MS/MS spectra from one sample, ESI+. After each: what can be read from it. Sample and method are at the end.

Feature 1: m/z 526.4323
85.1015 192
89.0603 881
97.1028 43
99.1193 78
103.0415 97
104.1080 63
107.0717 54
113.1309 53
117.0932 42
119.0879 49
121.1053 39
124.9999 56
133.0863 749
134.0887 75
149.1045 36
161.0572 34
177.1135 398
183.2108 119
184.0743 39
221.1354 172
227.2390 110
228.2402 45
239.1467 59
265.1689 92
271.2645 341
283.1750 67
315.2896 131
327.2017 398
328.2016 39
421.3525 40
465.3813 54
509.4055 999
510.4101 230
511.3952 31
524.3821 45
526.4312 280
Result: C27H60NO8+; most likely C27H56O8 as [M+NH4]+. No structure assigned. Class: Organooxygen compounds. RT 5.6 min.
Candidates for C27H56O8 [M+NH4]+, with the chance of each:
- CCCCCCCCCCCCCOCCOCCOCCOCCOCCOCCOCCO 0.23
- CC(C)CCCCCCCCCCOCCOCCOCCOCCOCCOCCOCCO 0.16
- other 0.61
Fragment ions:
- m/z 526.4312 C27H60NO8+ (precursor)
- m/z 509.4055 C27H57O8+
- m/z 465.3813 C25H53O7+
- m/z 327.2017 C14H31O8+
- m/z 271.2645 C17H35O2+
- m/z 227.2390 C15H31O+
- m/z 183.2108 C13H27+
- m/z 107.0717 C4H11O3+
- m/z 85.1015 C6H13+

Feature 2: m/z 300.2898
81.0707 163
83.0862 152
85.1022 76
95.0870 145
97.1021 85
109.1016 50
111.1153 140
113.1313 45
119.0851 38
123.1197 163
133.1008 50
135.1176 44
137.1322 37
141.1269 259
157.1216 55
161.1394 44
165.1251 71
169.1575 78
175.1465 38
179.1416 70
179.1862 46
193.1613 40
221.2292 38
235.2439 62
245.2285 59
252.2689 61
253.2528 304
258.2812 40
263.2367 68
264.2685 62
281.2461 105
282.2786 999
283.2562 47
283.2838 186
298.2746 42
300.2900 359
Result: Composition C18H38NO2+; not identified further. RT 5.6 min.

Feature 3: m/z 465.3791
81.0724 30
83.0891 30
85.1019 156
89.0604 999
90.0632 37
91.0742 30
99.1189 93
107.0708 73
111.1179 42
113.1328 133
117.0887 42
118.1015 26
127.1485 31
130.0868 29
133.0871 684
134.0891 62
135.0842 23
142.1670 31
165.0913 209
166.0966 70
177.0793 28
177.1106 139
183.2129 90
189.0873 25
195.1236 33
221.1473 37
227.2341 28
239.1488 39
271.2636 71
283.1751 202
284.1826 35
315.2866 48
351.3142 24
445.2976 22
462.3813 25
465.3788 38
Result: [M+H]+ of C25H52O7; a weak lead is CCCCCCCCCCCCCOCCOCCOCCOCCOCCOCCO or something close to it. Class: Organooxygen compounds. RT 5.6 min.
Candidates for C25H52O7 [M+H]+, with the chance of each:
- CCCCCCCCCCCCCOCCOCCOCCOCCOCCOCCO 0.38
- CC(C)CCCCCCCCCCOCCOCCOCCOCCOCCOCCO 0.06
- other 0.56
Fragment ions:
- m/z 465.3788 C25H53O7+ (precursor)
- m/z 271.2636 C17H35O2+
- m/z 165.0913 C10H13O2+
- m/z 113.1328 C8H17+
- m/z 111.1179 C8H15+
- m/z 107.0708 C4H11O3+
- m/z 85.1019 C6H13+

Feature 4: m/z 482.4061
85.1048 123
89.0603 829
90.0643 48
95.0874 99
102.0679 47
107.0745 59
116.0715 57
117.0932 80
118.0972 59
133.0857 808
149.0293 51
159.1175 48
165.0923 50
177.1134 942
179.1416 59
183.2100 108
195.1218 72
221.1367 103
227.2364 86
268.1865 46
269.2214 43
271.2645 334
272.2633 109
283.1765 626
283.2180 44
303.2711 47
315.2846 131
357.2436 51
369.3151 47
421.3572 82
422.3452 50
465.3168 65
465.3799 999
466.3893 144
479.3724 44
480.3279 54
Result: C25H56NO7+; most likely C25H52O7 as [M+NH4]+. No structure assigned. Class: Organooxygen compounds. This scan alone may not settle the call. RT 5.6 min.
Candidates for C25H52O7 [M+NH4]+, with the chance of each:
- CCCCCCCCCCCCCOCCOCCOCCOCCOCCOCCO 0.29
- CC(C)CCCCCCCCCCOCCOCCOCCOCCOCCOCCO 0.07
- other 0.64
Fragment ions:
- m/z 465.3799 C25H53O7+
- m/z 421.3572 C23H49O6+
- m/z 283.1765 C12H27O7+
- m/z 165.0923 C10H13O2+
- m/z 159.1175 C12H15+

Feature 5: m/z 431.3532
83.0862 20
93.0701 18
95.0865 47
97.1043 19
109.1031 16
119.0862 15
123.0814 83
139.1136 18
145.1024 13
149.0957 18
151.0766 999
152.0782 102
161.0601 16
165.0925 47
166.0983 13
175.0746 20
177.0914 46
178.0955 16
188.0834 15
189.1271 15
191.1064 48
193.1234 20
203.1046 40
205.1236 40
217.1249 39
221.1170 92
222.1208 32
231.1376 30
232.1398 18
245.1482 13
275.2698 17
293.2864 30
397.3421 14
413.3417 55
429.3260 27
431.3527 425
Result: C28H47O3+; most likely C28H46O3 as [M+H]+. No structure assigned. Class: Prenol lipids. RT 5.6 min.
Candidates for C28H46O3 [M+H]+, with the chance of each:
- Cc1c(O)cc2c(c1C)OC(C)(C(=O)CCC(C)CCCC(C)CCCC(C)C)CC2 (in silico) 0.08
- Cc1c(O)cc2c(c1C)OC(C)(CCCC(C)CCCC(C)CCCC(C)C)CC2=O 0.04
- other 0.88
Fragment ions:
- m/z 431.3527 C28H47O3+ (precursor)
- m/z 413.3417 C28H45O2+
- m/z 205.1236 C13H17O2+
- m/z 177.0914 C11H13O2+
- m/z 165.0925 C10H13O2+
- m/z 151.0766 C9H11O2+
- m/z 123.0814 C8H11O+
- m/z 95.0865 C7H11+

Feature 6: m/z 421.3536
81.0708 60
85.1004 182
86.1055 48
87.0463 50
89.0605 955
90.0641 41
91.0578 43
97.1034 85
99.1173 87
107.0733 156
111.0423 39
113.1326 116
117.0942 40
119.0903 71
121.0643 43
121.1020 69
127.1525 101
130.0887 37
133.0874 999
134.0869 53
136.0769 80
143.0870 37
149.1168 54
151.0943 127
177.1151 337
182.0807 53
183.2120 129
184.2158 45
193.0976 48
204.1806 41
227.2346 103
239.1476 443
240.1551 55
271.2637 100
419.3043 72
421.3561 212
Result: C23H49O6+; most likely C23H48O6 as [M+H]+. No structure assigned. This scan alone may not settle the call. RT 5.6 min.
Candidates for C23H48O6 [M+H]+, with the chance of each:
- 2-[2-[2-[2-(2-tridecoxyethoxy)ethoxy]ethoxy]ethoxy]ethanol, CCCCCCCCCCCCCOCCOCCOCCOCCOCCO 0.30
- CCC(CCCCCCOCCOCCOCCOCCOCCO)CC(C)C 0.05
- CCCCCCCCC(CCCC)OCCOCCOCCOCCOCCO 0.04
- CCCCCCCOCCOCCOCCOCCOCCOCCCCCC 0.03
- CCCCCCCC(CCCCC)OCCOCCOCCOCCOCCO 0.03
- other 0.55
Fragment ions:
- m/z 421.3561 C23H49O6+ (precursor)
- m/z 271.2637 C17H35O2+
- m/z 183.2120 C13H27+
- m/z 121.1020 C9H13+
- m/z 113.1326 C8H17+
- m/z 99.1173 C7H15+
- m/z 81.0708 C6H9+

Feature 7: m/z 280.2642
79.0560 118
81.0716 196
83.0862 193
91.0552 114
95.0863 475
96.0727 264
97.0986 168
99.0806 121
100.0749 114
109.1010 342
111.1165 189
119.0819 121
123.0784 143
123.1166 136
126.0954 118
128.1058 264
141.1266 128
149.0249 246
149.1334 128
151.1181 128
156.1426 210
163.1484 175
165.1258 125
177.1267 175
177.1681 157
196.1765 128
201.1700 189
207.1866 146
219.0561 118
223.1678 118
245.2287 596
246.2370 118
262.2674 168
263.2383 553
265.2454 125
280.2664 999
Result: A weak lead: FA 18:2 amide, C18H33NO, [M+H]+. RT 5.7 min.

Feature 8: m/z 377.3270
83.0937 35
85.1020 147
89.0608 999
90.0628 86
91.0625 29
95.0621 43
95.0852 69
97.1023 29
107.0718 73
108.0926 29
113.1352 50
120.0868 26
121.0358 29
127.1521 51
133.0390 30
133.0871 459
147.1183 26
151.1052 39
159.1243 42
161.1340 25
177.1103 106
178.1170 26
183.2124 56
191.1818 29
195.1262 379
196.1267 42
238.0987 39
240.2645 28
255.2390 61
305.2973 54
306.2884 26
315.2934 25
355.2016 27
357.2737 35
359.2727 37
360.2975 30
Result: C21H45O5+; most likely C21H44O5 as [M+H]+. No structure assigned. This scan alone may not settle the call. RT 5.7 min.
Candidates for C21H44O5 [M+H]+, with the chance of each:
- 2-[2-[2-(2-tridecoxyethoxy)ethoxy]ethoxy]ethanol, CCCCCCCCCCCCCOCCOCCOCCOCCO 0.28
- other 0.72
Fragment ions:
- m/z 183.2124 C13H27+
- m/z 107.0718 C4H11O3+
- m/z 95.0852 C7H11+
- m/z 85.1020 C6H13+

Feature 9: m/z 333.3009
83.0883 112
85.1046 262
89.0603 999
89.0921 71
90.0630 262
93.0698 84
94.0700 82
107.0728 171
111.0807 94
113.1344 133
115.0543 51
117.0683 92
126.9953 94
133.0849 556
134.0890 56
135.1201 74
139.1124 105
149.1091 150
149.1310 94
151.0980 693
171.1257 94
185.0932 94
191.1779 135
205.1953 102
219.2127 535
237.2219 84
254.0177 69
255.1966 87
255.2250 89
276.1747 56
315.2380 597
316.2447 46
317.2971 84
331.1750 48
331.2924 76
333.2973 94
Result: C19H41O4+; most likely C19H40O4 as [M+H]+. No structure assigned. RT 5.7 min.

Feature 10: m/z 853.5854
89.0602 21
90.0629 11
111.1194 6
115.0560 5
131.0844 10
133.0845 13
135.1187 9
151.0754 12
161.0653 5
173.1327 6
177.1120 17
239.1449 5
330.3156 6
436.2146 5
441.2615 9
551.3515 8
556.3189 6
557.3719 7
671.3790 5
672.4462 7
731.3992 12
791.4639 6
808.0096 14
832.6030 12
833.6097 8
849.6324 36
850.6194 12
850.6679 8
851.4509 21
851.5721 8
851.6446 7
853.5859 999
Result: Ion formula probably C42H86NaO15+. Another ion of the same compound would help confirm this. RT 5.7 min.

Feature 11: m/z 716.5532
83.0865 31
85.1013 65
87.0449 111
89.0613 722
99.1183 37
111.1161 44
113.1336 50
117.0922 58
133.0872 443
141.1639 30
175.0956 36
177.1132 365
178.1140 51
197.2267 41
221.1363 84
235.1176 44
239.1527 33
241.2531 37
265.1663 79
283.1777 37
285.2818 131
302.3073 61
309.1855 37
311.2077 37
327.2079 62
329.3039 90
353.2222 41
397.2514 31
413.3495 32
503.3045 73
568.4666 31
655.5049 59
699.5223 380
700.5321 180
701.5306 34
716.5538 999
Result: Ion formula probably C36H78NO12+. This scan alone may not settle the call. RT 5.8 min.

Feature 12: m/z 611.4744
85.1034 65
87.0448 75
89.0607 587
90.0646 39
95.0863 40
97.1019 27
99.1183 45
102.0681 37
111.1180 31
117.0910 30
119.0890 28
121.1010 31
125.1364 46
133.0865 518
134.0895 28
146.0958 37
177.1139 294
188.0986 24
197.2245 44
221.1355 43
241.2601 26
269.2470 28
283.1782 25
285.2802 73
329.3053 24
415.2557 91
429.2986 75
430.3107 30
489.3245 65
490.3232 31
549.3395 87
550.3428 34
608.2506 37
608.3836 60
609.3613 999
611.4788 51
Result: Composition C32H67O10+; not identified further. Class: Organooxygen compounds. RT 5.9 min.
Fragment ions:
- m/z 611.4788 C32H67O10+ (precursor)
- m/z 415.2557 C18H39O10+
- m/z 285.2802 C18H37O2+
- m/z 177.1139 C8H17O4+
- m/z 133.0865 C6H13O3+
- m/z 99.1183 C7H15+
- m/z 95.0863 C7H11+
- m/z 89.0607 C4H9O2+
- m/z 87.0448 C4H7O2+

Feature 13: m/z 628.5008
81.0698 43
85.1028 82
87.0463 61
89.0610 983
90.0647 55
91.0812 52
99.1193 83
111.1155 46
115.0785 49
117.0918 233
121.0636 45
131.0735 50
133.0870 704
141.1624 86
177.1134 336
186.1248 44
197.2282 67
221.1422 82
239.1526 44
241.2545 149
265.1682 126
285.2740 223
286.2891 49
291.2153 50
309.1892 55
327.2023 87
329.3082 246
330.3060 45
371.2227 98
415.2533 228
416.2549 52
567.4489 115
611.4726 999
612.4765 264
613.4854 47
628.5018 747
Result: Composition C32H70NO10+; not identified further. Class: Organooxygen compounds. RT 5.9 min.
Fragment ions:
- m/z 628.5018 C32H70NO10+ (precursor)
- m/z 567.4489 C30H63O9+
- m/z 329.3082 C20H41O3+
- m/z 327.2023 C14H31O8+
- m/z 265.1682 C15H23NO3+•
- m/z 241.2545 C16H33O+
- m/z 197.2282 C14H29+
- m/z 177.1134 C8H17O4+
- m/z 133.0870 C6H13O3+
- m/z 117.0918 C6H13O2+
- m/z 89.0610 C4H9O2+
- m/z 81.0698 C6H9+

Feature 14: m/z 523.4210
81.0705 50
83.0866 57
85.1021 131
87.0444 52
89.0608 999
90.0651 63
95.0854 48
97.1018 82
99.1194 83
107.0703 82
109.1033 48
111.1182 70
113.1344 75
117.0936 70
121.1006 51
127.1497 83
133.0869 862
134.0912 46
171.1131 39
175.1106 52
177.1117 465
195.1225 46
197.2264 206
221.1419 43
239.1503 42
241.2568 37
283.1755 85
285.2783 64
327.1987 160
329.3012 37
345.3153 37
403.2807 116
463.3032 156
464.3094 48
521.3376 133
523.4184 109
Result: C28H59O8+; most likely C28H58O8 as [M+H]+. No structure assigned. Class: Organooxygen compounds. This scan alone may not settle the call. RT 5.9 min.
Candidates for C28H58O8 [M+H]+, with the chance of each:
- CCCCCCCCCCCCCCOCCOCCOCCOCCOCCOCCOCCO 0.38
- other 0.62
Fragment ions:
- m/z 523.4184 C28H59O8+ (precursor)
- m/z 283.1755 C12H27O7+
- m/z 239.1503 C10H23O6+
- m/z 127.1497 C9H19+
- m/z 111.1182 C8H15+
- m/z 107.0703 C4H11O3+
- m/z 97.1018 C7H13+
- m/z 95.0854 C7H11+
- m/z 87.0444 C4H7O2+
- m/z 85.1021 C6H13+
- m/z 83.0866 C6H11+
- m/z 81.0705 C6H9+

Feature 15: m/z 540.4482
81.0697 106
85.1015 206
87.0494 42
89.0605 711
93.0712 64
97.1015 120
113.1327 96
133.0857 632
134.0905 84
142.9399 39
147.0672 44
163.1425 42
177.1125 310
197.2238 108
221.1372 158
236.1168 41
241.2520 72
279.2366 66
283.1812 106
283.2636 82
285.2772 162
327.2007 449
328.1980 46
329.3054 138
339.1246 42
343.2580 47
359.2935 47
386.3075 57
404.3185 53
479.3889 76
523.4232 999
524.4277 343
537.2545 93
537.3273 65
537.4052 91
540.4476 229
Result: Ion formula probably C28H62NO8+. Another ion of the same compound would help confirm this. RT 6.0 min.
Fragment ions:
- m/z 540.4476 C28H62NO8+ (precursor)
- m/z 523.4232 C28H59O8+
- m/z 328.1980 C13H30NO8+
- m/z 283.2636 C18H35O2+
- m/z 113.1327 C8H17+
- m/z 97.1015 C7H13+
- m/z 93.0712 C7H9+
- m/z 85.1015 C6H13+
- m/z 81.0697 C6H9+

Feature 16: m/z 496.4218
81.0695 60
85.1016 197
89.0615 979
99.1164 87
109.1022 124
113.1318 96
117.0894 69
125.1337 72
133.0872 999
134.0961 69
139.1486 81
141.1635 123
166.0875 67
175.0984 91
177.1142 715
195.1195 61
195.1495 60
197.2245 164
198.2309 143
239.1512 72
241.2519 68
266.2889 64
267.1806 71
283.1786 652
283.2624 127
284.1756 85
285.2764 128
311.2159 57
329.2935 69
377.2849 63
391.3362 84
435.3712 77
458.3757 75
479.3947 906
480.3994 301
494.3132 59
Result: Ion formula probably C26H58NO7+. This scan alone may not settle the call. RT 6.0 min.
Candidates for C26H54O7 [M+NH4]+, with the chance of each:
- 3,6,9,12,15,18-Hexaoxadotriacontan-1-ol, CCCCCCCCCCCCCCOCCOCCOCCOCCOCCOCCO 0.24
- other 0.76
Fragment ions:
- m/z 479.3947 C26H55O7+
- m/z 435.3712 C24H51O6+
- m/z 267.1806 C12H27O6+
- m/z 239.1512 C10H23O6+
- m/z 175.0984 C8H15O4+
- m/z 166.0875 C9H12NO2+
- m/z 139.1486 C10H19+
- m/z 125.1337 C9H17+
- m/z 109.1022 C8H13+
- m/z 85.1016 C6H13+
- m/z 81.0695 C6H9+

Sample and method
Organism: Homo sapiens
Instrument: maXis
Extract: 90% ethanol
Material: feces (swab extract)
Dataset: AMG 500 09202016
